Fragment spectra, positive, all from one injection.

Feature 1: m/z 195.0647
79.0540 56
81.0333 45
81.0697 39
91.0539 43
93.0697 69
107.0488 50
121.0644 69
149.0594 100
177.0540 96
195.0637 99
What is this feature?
Mass differences fit H2O to 177.0540, CH2O2 to 149.0594, C2H2O3 to 121.0644. Small ions: 121.0644 C8H9O+, 107.0488 C7H7O+, 93.0697 C7H9+, 91.0539 C7H7+, 81.0697 C6H9+, 81.0333 C5H5O+, 79.0540 C6H7+. Possible markers: 91.0539 (benzyl or tropylium). Retention time: 6 s.

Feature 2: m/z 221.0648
67.0542 37 C5H7+
69.0334 36 C4H5O+
81.0333 22 C5H5O+
81.0697 48 C6H9+
91.0537 26 C7H7+
95.0853 51
97.0282 100 C5H5O2+
105.0697 23
109.1009 27
175.0742 24
Identity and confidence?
Tentative composition C8H13O7+. (p = 0.87). Retention time: 7 s.

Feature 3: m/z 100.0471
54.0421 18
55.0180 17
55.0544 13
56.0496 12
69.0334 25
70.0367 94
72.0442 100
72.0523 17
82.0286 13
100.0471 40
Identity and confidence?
Tentative composition C5H7O2+. What was isolated is the M+1 isotope of that ion. Retention time: 12 s.

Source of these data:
Species: Mus musculus
Acquired on: Q Exactive
Material: stomach tissue
Method: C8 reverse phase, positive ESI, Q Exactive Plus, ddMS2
Data set: Mice GIMap Stomach Positive
